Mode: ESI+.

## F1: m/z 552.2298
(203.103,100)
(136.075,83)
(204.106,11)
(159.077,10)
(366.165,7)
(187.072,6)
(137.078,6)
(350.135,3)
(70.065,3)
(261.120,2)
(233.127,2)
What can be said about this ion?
Tentatively CC(NC(=O)C(N)CC(=O)O)C(=O)NC(Cc1ccc(O)cc1)C(=O)N1CCCC1C(=O)NC(CO)C(=O)O or a related isomer (C24H33N5O10, [M+H]+). Class: Polypeptides. Elutes at 1.0 min.
Candidates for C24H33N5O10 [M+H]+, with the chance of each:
24% CC(NC(=O)C(N)CC(=O)O)C(=O)NC(Cc1ccc(O)cc1)C(=O)N1CCCC1C(=O)NC(CO)C(=O)O
3% NCC(=O)NC(CCC(=O)O)C(=O)NC(Cc1ccc(O)cc1)C(=O)N1CCCC1C(=O)NC(CO)C(=O)O (in silico)
73% none of these
Fragment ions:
136.075 C8H10NO+
159.077 C6H11N2O3+
203.103 C8H15N2O4+

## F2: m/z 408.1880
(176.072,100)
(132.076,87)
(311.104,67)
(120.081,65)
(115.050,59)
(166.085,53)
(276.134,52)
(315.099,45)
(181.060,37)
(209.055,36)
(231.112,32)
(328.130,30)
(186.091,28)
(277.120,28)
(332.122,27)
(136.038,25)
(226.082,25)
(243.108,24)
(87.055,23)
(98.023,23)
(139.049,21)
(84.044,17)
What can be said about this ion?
Low-mass fragments fit 120.081 C8H10N+, 87.055 C3H7N2O+, 84.044 C4H6NO+. Possible markers: 120.081 (phenylalanine immonium), 84.044 (glutamate or glutamine fragment). Elutes at 1.0 min.

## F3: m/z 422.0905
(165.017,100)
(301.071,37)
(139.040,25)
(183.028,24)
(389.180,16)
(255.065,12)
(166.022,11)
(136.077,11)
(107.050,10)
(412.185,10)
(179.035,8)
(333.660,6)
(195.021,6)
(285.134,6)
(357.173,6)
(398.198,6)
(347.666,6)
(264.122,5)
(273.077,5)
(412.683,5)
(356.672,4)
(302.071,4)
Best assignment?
Low-mass fragments fit 107.050 C7H7O+. Ranked ion formulas (unconfirmed): C19H20NO8S+ (score 0.25, explains 68%). Elutes at 2.5 min.

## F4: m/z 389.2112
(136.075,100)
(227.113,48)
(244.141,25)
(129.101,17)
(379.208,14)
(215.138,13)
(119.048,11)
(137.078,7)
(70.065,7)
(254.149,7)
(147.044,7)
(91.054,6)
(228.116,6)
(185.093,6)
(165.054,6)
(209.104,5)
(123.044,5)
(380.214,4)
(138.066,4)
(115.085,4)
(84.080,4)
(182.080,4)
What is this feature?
Low-mass fragments fit 91.054 C7H7+, 70.065 C4H8N+. Elutes at 2.6 min.

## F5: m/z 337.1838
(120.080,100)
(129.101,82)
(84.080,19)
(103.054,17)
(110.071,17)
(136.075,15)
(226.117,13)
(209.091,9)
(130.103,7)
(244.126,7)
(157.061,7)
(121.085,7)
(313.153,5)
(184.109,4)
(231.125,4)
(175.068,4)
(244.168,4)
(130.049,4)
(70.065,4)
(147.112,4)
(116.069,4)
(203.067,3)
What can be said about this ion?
Low-mass fragments fit 120.080 C8H10N+, 103.054 C8H7+, 84.080 C5H10N+. Possible markers: 120.080 (phenylalanine immonium), 84.080 (lysine or pipecolate immonium). Elutes at 2.7 min.

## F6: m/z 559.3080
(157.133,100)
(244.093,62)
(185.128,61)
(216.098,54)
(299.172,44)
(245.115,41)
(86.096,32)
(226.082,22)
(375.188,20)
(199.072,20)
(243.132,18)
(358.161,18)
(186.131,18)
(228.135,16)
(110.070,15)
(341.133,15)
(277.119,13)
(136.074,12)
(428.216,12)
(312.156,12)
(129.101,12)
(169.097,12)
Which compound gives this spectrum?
Ion C24H43N6O9+, likely [M+H]+ of C24H42N6O9; structure open. This scan alone may not settle the call. Elutes at 3.0 min.
Fragment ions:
86.096 C5H12N+
110.070 C5H8N3+
129.101 C6H13N2O+
136.074 C8H10NO+
157.133 C8H17N2O+
169.097 C8H13N2O2+
185.128 C9H17N2O2+
199.072 C9H7N6+
341.133 C15H21N2O7+
358.161 C15H24N3O7+
428.216 C23H30N3O5+

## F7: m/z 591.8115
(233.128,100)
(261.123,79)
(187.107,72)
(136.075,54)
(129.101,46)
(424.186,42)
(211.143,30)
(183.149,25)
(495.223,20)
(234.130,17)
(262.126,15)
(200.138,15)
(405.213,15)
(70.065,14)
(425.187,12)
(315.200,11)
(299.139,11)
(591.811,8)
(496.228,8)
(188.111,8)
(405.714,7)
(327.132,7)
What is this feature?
Low-mass fragments fit 70.065 C4H8N+. Elutes at 3.3 min.

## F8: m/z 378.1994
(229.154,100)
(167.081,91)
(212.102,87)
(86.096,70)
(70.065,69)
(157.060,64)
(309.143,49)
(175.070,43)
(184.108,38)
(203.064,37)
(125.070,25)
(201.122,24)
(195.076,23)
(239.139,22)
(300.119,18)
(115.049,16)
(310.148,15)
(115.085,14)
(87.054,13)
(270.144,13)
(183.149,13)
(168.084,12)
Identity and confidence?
Likely magnesium adduct ion: MgC18H30N2O5+. Elutes at 3.3 min.

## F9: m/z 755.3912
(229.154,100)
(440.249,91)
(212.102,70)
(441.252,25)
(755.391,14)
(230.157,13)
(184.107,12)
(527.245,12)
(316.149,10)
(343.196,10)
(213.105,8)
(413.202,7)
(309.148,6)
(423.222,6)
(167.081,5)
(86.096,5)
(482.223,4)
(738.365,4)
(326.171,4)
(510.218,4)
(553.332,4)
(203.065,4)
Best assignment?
Ion C33H55N8O12+, likely [M+H]+ of C33H54N8O12; structure open. Elutes at 3.3 min.
Fragment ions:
86.096 C5H12N+
167.081 C8H11N2O2+
184.107 C8H14N3O2+
212.102 C9H14N3O3+
229.154 C11H21N2O3+
510.218 C22H32N5O9+
738.365 C33H52N7O12+ (NH3 lost)
755.391 C33H55N8O12+ precursor

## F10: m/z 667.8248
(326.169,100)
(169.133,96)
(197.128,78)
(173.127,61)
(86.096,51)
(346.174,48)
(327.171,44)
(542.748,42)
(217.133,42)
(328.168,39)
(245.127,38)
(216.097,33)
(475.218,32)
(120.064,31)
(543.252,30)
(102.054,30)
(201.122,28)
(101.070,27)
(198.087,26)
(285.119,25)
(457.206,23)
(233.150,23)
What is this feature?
Low-mass fragments fit 120.064 C4H10NO3+, 102.054 C4H8NO2+, 101.070 C4H9N2O+, 86.096 C5H12N+. Possible markers: 86.096 (leucine or isoleucine immonium). Elutes at 3.4 min.

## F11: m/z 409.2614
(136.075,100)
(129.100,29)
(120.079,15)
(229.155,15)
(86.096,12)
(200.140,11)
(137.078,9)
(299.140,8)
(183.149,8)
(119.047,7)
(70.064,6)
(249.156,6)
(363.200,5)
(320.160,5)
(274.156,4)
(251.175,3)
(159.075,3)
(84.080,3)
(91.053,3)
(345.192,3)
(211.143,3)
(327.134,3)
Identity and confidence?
Low-mass fragments fit 86.096 C5H12N+, 70.064 C4H8N+. Elutes at 3.5 min.

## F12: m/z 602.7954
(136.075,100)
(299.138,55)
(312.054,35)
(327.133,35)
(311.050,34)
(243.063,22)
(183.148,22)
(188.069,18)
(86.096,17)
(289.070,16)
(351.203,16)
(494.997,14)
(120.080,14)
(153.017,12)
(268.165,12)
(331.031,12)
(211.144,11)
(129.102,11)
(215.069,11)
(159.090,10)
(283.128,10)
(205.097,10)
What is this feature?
Low-mass fragments fit 159.090 C10H11N2+, 120.080 C8H10N+, 86.096 C5H12N+. Possible markers: 86.096 (leucine or isoleucine immonium). Elutes at 3.6 min.

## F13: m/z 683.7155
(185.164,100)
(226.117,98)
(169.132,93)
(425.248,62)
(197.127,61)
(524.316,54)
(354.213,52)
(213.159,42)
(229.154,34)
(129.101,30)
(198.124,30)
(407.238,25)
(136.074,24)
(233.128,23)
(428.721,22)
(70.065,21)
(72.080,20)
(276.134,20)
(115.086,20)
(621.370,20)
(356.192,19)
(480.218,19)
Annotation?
Low-mass fragments fit 115.086 C5H11N2O+, 72.080 C4H10N+, 70.065 C4H8N+. Possible markers: 70.065 (proline immonium). Elutes at 3.6 min.

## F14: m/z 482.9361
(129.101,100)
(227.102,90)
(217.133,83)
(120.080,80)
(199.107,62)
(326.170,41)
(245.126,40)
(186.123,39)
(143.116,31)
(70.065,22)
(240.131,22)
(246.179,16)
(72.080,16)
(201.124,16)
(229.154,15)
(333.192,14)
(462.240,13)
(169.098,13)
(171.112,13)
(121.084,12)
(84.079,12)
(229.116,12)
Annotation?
Low-mass fragments fit 120.080 C8H10N+, 84.079 C5H10N+, 72.080 C4H10N+, 70.065 C4H8N+. Possible markers: 120.080 (phenylalanine immonium), 70.065 (proline immonium). Elutes at 3.6 min.

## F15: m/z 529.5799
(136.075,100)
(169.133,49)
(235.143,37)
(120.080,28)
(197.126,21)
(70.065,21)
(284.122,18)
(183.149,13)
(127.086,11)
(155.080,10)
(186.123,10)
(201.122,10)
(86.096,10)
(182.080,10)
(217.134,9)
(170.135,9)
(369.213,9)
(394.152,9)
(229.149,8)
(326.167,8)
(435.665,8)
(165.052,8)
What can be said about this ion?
Low-mass fragments fit 169.133 C9H17N2O+, 120.080 C8H10N+, 86.096 C5H12N+, 70.065 C4H8N+. Possible markers: 120.080 (phenylalanine immonium), 70.065 (proline immonium). Elutes at 3.8 min.

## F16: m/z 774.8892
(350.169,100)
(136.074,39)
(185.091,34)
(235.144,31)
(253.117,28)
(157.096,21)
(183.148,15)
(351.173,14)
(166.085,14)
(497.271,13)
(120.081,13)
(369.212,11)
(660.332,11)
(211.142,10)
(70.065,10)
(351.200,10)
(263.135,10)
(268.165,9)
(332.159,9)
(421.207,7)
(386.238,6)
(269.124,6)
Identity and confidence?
Low-mass fragments fit 120.081 C8H10N+, 70.065 C4H8N+. Elutes at 3.8 min.

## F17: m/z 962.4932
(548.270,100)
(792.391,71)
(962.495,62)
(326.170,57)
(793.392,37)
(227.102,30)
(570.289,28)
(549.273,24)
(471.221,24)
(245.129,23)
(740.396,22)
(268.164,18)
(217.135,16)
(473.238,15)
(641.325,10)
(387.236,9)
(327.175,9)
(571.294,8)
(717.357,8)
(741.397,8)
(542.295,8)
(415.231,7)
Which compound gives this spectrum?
Ion C48H68N9O12+, likely [M+H]+ of C48H67N9O12; structure open. Class: Carboxylic acids and derivatives. Elutes at 4.1 min.
Candidates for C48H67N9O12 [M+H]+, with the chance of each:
14% CC(NC(=O)C(N)C(C)C)C(=O)N1CCCC1C(=O)NC(Cc1ccccc1)C(=O)N1CCCC1C(=O)NC(CCC(=O)O)C(=O)NC(C(=O)NC(Cc1ccccc1)C(=O)NCC(=O)O)C(C)C (in silico)
86% none of these
Fragment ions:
268.164 C13H22N3O3+
962.495 C48H68N9O12+ precursor

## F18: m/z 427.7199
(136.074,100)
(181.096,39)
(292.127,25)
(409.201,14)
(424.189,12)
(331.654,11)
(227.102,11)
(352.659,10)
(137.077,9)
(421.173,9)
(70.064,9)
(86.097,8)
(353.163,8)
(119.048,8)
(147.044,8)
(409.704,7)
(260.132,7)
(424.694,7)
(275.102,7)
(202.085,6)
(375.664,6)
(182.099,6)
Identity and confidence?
Low-mass fragments fit 86.097 C5H12N+, 70.064 C4H8N+. Elutes at 4.1 min.

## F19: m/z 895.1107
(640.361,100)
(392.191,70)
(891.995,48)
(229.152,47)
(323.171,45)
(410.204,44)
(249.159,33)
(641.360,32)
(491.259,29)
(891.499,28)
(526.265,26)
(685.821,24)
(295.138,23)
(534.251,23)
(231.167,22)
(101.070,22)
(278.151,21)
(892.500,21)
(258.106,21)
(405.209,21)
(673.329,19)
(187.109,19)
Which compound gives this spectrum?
Low-mass fragments fit 101.070 C4H9N2O+. Elutes at 4.2 min.

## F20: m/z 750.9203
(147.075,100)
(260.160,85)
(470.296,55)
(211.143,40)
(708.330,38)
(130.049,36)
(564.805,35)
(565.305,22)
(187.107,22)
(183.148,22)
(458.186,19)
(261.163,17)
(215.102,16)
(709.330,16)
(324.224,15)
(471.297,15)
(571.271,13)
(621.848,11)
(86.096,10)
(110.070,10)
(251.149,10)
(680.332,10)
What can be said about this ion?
Low-mass fragments fit 147.075 C5H11N2O3+, 130.049 C5H8NO3+, 86.096 C5H12N+. Elutes at 4.4 min.

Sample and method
Source: Mus musculus
Acquired on: impact
Sample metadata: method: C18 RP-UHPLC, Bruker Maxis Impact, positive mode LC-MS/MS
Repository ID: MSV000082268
